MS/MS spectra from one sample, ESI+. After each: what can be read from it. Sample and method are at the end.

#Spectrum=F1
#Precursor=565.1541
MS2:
    [177.0537, 0.34] (C10H9O3+)
    [295.0600, 0.40] (C17H11O5+)
    [307.0603, 0.25] (C18H11O5+)
    [325.0692, 0.61] (C18H13O6+)
    [337.0698, 0.44] (C19H13O6+)
    [349.0696, 0.57]
    [355.0814, 0.18] (C19H15O7+)
    [361.0685, 0.29]
    [363.0858, 0.21]
    [379.0810, 0.98]
    [380.0845, 0.29]
    [391.0800, 0.77]
    [397.0928, 0.21] (C21H17O8+ (C5H12O6 lost))
    [403.0811, 0.19] (C23H15O7+ (C3H14O7 lost))
    [409.0909, 1.00]
    [410.0936, 0.20]
    [427.1012, 0.63] (C22H19O9+ (C4H10O5 lost))
    [428.1040, 0.19]
    [433.0916, 0.32] (C24H17O8+ (C2H12O6 lost))
    [439.1010, 0.20] (C23H19O9+ (C3H10O5 lost))
    [445.0989, 0.19] (C18H21O13+ (C8H8O lost))
    [457.1035, 0.18]
    [463.0988, 0.20] (C25H19O9+ (CH10O5 lost))
    [481.1114, 0.41] (C25H21O10+ (CH8O4 lost))
    [493.1093, 0.29] (C26H21O10+ (H8O4 lost))
    [499.1194, 0.18] (C25H23O11+ (CH6O3 lost))
    [511.1227, 0.66] (C26H23O11+ (3 H2O lost))
    [529.1310, 0.34] (C26H25O12+ (2 H2O lost))
//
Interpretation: Ion formula C26H29O14+; adduct and structure open. Likely class: Flavonoids. Confidence 1.00. Elutes at 3.4 min.

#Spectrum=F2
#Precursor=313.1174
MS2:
    [98.9714, 0.13]
    [108.0408, 0.12]
    [110.0595, 0.11] (C6H8NO+)
    [112.0201, 0.09]
    [118.0611, 0.17]
    [119.0662, 0.10]
    [122.0954, 0.10] (C8H12N+ (C9H5NO4 lost))
    [126.0539, 0.89] (C6H8NO2+ (C11H9NO2 lost))
    [130.0638, 0.29] (C9H8N+ (C8H9NO4 lost))
    [131.0890, 0.10]
    [136.0385, 0.33] (C7H6NO2+ (C10H11NO2 lost))
    [138.0529, 1.00]
    [143.0706, 0.15] (C7H11O3+ (C10H6N2O lost))
    [144.0827, 0.22]
    [146.0586, 0.82] (C9H8NO+ (C8H9NO3 lost))
    [147.0655, 0.09] (C6H11O4+ (C11H6N2 lost))
    [147.0848, 0.13]
    [150.0613, 0.13]
    [166.0610, 0.09]
    [170.0598, 0.29] (C11H8NO+ (C6H9NO3 lost))
    [184.0605, 0.79] (C8H10NO4+ (C9H7N lost))
    [188.0701, 0.42] (C11H10NO2+ (C6H7NO2 lost))
    [202.1091, 0.09]
    [248.0984, 0.14]
    [267.1155, 0.12]
    [291.0880, 0.10]
    [311.1426, 0.17]
    [313.1186, 0.31] (C17H17N2O4+ precursor)
//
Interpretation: Ion C17H17N2O4+, likely [M+H]+ of C17H16N2O4; structure open. Confidence 0.87. Elutes at 3.4 min.
Ranked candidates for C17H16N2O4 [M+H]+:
Calipyridone C, Cc1cc(O)cc(=O)n1C(Cc1c[nH]c2ccccc12)C(=O)O, p=52%
something else, p=48%

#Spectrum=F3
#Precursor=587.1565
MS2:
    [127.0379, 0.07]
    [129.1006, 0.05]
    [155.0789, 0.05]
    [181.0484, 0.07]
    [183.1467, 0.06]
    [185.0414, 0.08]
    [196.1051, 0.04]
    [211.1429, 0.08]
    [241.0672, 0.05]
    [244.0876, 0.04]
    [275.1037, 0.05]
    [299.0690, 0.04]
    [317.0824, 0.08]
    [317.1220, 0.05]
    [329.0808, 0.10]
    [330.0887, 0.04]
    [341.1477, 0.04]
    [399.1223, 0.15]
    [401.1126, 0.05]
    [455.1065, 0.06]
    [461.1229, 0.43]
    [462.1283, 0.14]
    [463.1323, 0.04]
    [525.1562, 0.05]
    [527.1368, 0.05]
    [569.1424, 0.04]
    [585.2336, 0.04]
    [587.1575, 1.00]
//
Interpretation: Precursor loses H2O to 569.1424, C2H4O2 to 527.1368. Formula: undetermined. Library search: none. Elutes at 2.9 min.

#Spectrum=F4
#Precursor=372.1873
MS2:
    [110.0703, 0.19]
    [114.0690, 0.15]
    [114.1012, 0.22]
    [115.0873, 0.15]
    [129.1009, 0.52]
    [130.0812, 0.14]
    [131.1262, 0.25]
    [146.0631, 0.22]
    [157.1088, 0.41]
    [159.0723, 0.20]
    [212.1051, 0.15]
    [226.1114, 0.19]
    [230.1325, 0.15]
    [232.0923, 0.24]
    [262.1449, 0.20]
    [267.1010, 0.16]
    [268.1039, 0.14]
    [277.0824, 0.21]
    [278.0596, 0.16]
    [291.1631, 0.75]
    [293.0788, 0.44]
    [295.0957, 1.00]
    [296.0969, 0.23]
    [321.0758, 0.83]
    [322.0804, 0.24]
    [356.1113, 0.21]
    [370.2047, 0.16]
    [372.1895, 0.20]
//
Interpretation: Fragments with one fitting formula: 115.0873 C5H11N2O+, 114.1012 C5H12N3+. Formula: undetermined. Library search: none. Elutes at 3.0 min.

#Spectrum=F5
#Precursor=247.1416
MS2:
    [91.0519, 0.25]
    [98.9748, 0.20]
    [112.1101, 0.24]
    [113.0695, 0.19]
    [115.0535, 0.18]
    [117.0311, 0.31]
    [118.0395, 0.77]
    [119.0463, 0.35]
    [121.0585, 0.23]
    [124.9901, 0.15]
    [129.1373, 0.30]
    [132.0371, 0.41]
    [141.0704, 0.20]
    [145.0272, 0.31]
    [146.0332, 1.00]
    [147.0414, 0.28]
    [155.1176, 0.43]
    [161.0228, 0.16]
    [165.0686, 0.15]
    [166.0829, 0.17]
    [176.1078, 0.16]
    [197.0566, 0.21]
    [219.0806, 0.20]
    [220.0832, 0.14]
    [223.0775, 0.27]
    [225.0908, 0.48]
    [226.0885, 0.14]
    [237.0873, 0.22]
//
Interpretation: Fragments with one fitting formula: 129.1373 C7H17N2+, 115.0535 C9H7+. Formula: undetermined. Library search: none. Elutes at 3.0 min.

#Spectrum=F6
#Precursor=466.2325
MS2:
    [110.0686, 0.14]
    [112.1071, 0.09]
    [115.0873, 0.11] (C5H11N2O+)
    [120.0829, 0.12]
    [129.1009, 0.20] (C6H13N2O+)
    [145.0533, 0.10]
    [155.0764, 0.09]
    [155.1165, 0.16] (C8H15N2O+)
    [175.1180, 0.09]
    [181.0948, 0.17]
    [183.0664, 0.09]
    [187.0648, 0.09]
    [208.0744, 0.10] (C14H10NO+)
    [212.0499, 0.09]
    [234.0702, 0.11]
    [237.1226, 0.11] (C12H17N2O3+)
    [240.1326, 0.10] (C11H18N3O3+)
    [301.0696, 0.12] (C14H11N3O5+•)
    [302.0752, 0.15] (C14H12N3O5+ (C12H20 lost))
    [308.2023, 0.11]
    [321.0755, 1.00] (C19H13O5+ (C7H19N3 lost))
    [322.0793, 0.16]
    [323.0785, 0.10]
    [378.1323, 0.77] (C22H20NO5+ (C4H12N2 lost))
    [379.1335, 0.14]
    [432.2019, 0.11] (C26H28N2O4+•)
    [449.2050, 0.19] (C26H29N2O5+ (NH3 lost))
    [466.2325, 0.56] (C26H32N3O5+ precursor)
//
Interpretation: Best ion formula, uncertain: C26H32N3O5+. Confidence 0.62. Elutes at 3.3 min.

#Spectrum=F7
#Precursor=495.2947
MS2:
    [98.0952, 0.14] (C6H12N+)
    [112.1105, 0.10] (C7H14N+)
    [129.1377, 0.12] (C7H17N2+)
    [147.0433, 0.17] (C9H7O2+)
    [155.1172, 0.39] (C8H15N2O+)
    [169.1331, 0.10] (C9H17N2O+)
    [204.1018, 0.10] (C12H14NO2+)
    [214.1900, 0.16] (C11H24N3O+)
    [229.2016, 0.21] (C11H25N4O+)
    [251.0689, 0.42] (C16H11O3+)
    [252.0737, 0.15]
    [265.0845, 0.46] (C17H13O3+)
    [266.0881, 0.10]
    [275.1762, 0.11] (C16H23N2O2+)
    [280.0980, 0.08] (C17H14NO3+)
    [291.0641, 0.11]
    [322.1416, 0.11] (C20H20NO3+ (C8H19N3O lost))
    [348.1241, 0.16]
    [349.2577, 0.08] (C19H33N4O2+ (C9H6O2 lost))
    [375.2384, 0.14] (C20H31N4O3+ (C8H8O lost))
    [419.1941, 0.10]
    [422.2077, 0.17] (C24H28N3O4+ (C4H11N lost))
    [452.2506, 0.09] (C26H34N3O4+ (C2H5N lost))
    [466.2674, 0.17] (C27H36N3O4+ (CH3N lost))
    [475.2630, 0.07]
    [476.2531, 0.13]
    [493.2788, 1.00]
    [495.2937, 0.72] (C28H39N4O4+ precursor)
//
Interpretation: Ion C28H39N4O4+, likely [M+H]+ of C28H38N4O4; structure open. A better scan would help confirm this. Confidence 0.85. Elutes at 3.0 min.
Ranked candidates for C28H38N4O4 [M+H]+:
O=C1CC2NCCCNCCCCN(CCCN1)C(=O)CCc1ccc(O)c(c1)Oc1ccc2cc1 (in silico), p=11%
O=C1CC2NCCCNCCCCN(CCCN1)C(=O)C(Cc1ccc(O)cc1)c1cc2ccc1O (in silico), p=3%
something else, p=86%

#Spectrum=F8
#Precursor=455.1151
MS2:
    [110.0696, 0.03]
    [129.0994, 0.03]
    [130.0701, 0.03]
    [141.0989, 0.03]
    [149.0197, 0.09] (C6H6NaO3+)
    [159.0813, 0.02]
    [167.0714, 0.02]
    [185.0425, 0.05]
    [215.0798, 0.03]
    [238.1298, 0.03]
    [266.1590, 0.02]
    [267.0788, 0.08]
    [269.0661, 0.04] (C12H13O7+ (C6H11NaO5 lost))
    [290.1488, 0.02]
    [311.0728, 0.09]
    [312.0758, 0.04]
    [319.1009, 0.03]
    [329.0847, 0.30]
    [330.0869, 0.03]
    [331.0856, 0.02] (C10H19O12+ (C8H5Na lost))
    [353.0839, 0.06]
    [354.0877, 0.02]
    [393.1157, 0.07] (C17H22NaO9+ (CH2O3 lost))
    [394.1190, 0.04] (C17H23NaO9+•)
    [395.0934, 0.10] (C16H20NaO10+ (C2H4O2 lost))
    [453.1270, 0.03]
    [453.2269, 0.04]
    [455.1145, 1.00] (C18H24NaO12+ precursor)
//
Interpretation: [M+Na]+ of C18H24O12; a weak lead is Licoagroside B, Cc1occc(=O)c1OC1OC(COC(=O)CC(C)(O)CC(=O)O)C(O)C(O)C1O or something close to it. Likely class: Saccharolipids. Confidence 0.67. Elutes at 2.8 min.
Ranked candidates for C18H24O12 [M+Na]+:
Licoagroside B, Cc1occc(=O)c1OC1OC(COC(=O)CC(C)(O)CC(=O)O)C(O)C(O)C1O, p=67%
something else, p=33%

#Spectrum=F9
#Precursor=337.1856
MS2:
    [91.0511, 0.07] (C2H7N2O2+)
    [114.1003, 0.09]
    [119.0477, 0.20]
    [131.1294, 0.09] (C5H15N4+)
    [133.0347, 0.11]
    [145.0277, 0.10] (C9H5O2+ (C7H20N4O2 lost))
    [147.0452, 0.63]
    [148.0471, 0.09]
    [149.0637, 0.12]
    [151.1269, 0.10]
    [157.0576, 0.14]
    [160.0154, 0.08]
    [166.0847, 0.14] (C9H12NO2+ (C7H13N3O2 lost))
    [169.0905, 0.08]
    [175.0385, 1.00] (C10H7O3+ (C6H18N4O lost))
    [176.0398, 0.08]
    [177.0523, 0.22] (C8H7N3O2+•)
    [178.0594, 0.09] (C8H8N3O2+ (C8H17NO2 lost))
    [181.0818, 0.10]
    [204.0975, 0.08] (C7H14N3O4+ (C9H11N lost))
    [207.0641, 0.99] (C11H11O4+ (C5H14N4 lost))
    [208.0645, 0.09]
    [230.0902, 0.09]
    [247.1777, 0.08]
    [278.1387, 0.07] (C15H20NO4+ (CH5N3 lost))
    [307.0775, 0.08]
    [320.1502, 0.07]
    [337.1854, 0.15] (C16H25N4O4+ precursor)
//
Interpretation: [M+H]+ of C16H24N4O4; best candidate, uncertain: Sinapoylagmatine, COc1cc(C=CC(=O)NCCCCN=C(N)N)cc(OC)c1O. Confidence 0.55. Elutes at 3.1 min.
Ranked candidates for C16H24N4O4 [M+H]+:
Sinapoylagmatine, COc1cc(C=CC(=O)NCCCCN=C(N)N)cc(OC)c1O, p=55%
COc1cc(C=CC(=O)NC(N)=NCCCCN)cc(OC)c1O, p=3%
something else, p=42%

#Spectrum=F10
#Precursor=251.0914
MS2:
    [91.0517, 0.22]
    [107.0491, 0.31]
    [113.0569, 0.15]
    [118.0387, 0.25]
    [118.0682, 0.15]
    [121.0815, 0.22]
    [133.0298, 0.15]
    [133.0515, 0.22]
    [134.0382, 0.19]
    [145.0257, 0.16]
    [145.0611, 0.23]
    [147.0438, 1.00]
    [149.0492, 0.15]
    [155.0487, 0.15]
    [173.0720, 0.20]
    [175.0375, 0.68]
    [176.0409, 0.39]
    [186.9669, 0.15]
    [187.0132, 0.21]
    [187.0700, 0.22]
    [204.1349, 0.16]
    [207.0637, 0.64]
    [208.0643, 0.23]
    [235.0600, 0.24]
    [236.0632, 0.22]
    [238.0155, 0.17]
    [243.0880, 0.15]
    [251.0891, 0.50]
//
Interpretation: Best ion formula, uncertain: C13H15O5+. Much of the strong signal is not assigned to this ion. Elutes at 2.8 min.

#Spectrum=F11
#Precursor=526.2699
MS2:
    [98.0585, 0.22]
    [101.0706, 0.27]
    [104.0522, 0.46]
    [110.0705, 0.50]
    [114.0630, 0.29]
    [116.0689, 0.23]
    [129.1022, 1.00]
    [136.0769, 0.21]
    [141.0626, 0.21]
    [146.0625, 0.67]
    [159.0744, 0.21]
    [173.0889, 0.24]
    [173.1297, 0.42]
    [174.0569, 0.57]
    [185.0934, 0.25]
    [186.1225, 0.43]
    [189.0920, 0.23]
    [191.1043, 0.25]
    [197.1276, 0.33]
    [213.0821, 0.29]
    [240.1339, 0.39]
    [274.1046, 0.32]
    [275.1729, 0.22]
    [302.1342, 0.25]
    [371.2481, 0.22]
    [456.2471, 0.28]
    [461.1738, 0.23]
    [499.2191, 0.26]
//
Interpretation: Fragments with one fitting formula: 116.0689 C5H10NO2+, 101.0706 C4H9N2O+. Formula: undetermined. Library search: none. Elutes at 2.8 min.

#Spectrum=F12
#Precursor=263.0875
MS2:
    [90.1057, 0.05]
    [94.0679, 0.05]
    [102.0407, 0.06]
    [103.0533, 0.15] (C8H7+ (C2H12N2O2S2 lost))
    [111.0543, 0.40] (C5H7N2O+ (C5H12OS2 lost))
    [116.0695, 0.11] (C5H10NO2+ (C5H9NS2 lost))
    [120.0807, 0.51] (C8H10N+ (C2H9NO2S2 lost))
    [121.0843, 0.14]
    [139.0499, 0.65] (C6H7N2O2+ (C4H12S2 lost))
    [139.0857, 0.61] (C7H11N2O+ (C3H8OS2 lost))
    [159.0579, 0.25] (C6H11N2OS+ (C4H8OS lost))
    [167.0804, 1.00] (C8H11N2O2+ (C2H8S2 lost))
    [168.0824, 0.11]
    [170.0710, 0.06]
    [172.0819, 0.05]
    [173.0549, 0.06]
    [176.1015, 0.06]
    [184.1068, 0.06]
    [185.0749, 0.09] (C8H13N2OS+ (C2H6OS lost))
    [187.0518, 0.09] (C7H11N2O2S+ (C3H8S lost))
    [187.0865, 0.09]
    [190.1216, 0.05]
    [202.0817, 0.05]
    [215.0851, 0.43] (C9H15N2O2S+ (CH4S lost))
    [216.0862, 0.15]
    [245.0955, 0.05]
    [247.0825, 0.05]
    [248.1146, 0.05]
//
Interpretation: [M+H]+ of C10H18N2O2S2; a weak lead is 3,6-bis(2-methylsulfanylethyl)piperazine-2,5-dione, CSCCC1NC(=O)C(CCSC)NC1=O or something close to it. Confidence 0.57. Elutes at 2.9 min.
Ranked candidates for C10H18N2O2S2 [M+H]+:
3,6-bis(2-methylsulfanylethyl)piperazine-2,5-dione, CSCCC1NC(=O)C(CCSC)NC1=O, p=57%
something else, p=43%

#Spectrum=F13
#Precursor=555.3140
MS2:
    [112.1102, 0.19]
    [120.0810, 0.13] (C8H10N+)
    [129.1005, 0.32] (C6H13N2O+)
    [129.1383, 0.50] (C7H17N2+)
    [130.0516, 0.11] (C8H6N2+•)
    [147.0464, 0.16]
    [151.0733, 0.24] (C7H9N3O+•)
    [155.1167, 0.18] (C8H15N2O+)
    [163.0384, 0.30] (C9H7O3+)
    [191.0699, 0.61] (C11H11O3+)
    [192.0711, 0.13]
    [214.1901, 0.12] (C11H24N3O+)
    [220.0972, 0.15] (C12H14NO3+)
    [229.2035, 0.23]
    [244.1242, 0.12] (C19H16+•)
    [248.1289, 0.51] (C14H18NO3+)
    [249.1301, 0.12]
    [291.1674, 0.21]
    [292.1693, 0.11] (C20H22NO+)
    [319.2017, 0.53] (C18H27N2O3+)
    [333.1838, 0.11] (C23H25O2+)
    [376.2194, 0.11] (C20H30N3O4+ (C10H13NO2 lost))
    [391.2325, 0.30] (C20H31N4O4+ (C10H12O2 lost))
    [392.2402, 0.14] (C22H34NO5+ (C8H9N3O lost))
    [393.2848, 0.42] (C21H37N4O3+ (C9H6O3 lost))
    [394.2908, 0.17]
    [538.2922, 0.19] (C30H40N3O6+ (NH3 lost))
    [555.3152, 1.00] (C30H43N4O6+ precursor)
//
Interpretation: Ion C30H43N4O6+, likely [M+H]+ of C30H42N4O6; structure open. Confidence 0.87. Elutes at 3.1 min.

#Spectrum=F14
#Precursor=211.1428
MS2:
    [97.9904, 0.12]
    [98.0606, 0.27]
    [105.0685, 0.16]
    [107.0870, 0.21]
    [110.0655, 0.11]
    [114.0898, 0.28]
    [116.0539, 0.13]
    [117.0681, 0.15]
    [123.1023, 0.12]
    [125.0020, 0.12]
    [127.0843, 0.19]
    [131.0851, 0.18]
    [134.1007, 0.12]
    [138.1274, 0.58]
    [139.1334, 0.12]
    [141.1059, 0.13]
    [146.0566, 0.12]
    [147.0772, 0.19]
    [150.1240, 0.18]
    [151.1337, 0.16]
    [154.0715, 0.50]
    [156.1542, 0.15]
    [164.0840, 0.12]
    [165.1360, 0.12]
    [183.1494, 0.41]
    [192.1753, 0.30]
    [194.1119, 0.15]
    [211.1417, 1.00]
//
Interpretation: Best ion formula, uncertain: C11H19N2O2+. Much of the strong signal is not assigned to this ion. Elutes at 3.2 min.

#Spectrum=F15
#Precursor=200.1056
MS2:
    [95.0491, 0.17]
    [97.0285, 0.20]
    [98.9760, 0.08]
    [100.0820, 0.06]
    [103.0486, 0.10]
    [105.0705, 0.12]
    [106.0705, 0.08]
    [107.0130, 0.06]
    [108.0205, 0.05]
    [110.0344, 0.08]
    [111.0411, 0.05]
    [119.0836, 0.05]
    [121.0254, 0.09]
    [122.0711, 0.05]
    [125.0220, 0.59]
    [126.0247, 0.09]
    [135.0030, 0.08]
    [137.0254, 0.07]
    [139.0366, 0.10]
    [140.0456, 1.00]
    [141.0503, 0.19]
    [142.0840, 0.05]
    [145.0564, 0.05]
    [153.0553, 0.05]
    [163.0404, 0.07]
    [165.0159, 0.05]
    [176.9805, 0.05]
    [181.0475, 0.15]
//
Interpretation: Fragments with one fitting formula: 105.0705 C8H9+. Formula candidates: C6H19NO4P+ 0.14. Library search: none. Elutes at 2.7 min.

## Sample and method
Source given for the study: Mus musculus
Mass spectrometer: maXis
Preparation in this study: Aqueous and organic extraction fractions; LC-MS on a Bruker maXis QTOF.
Material: chow diet
Extract: aqueous
Data set: Mouse dataset
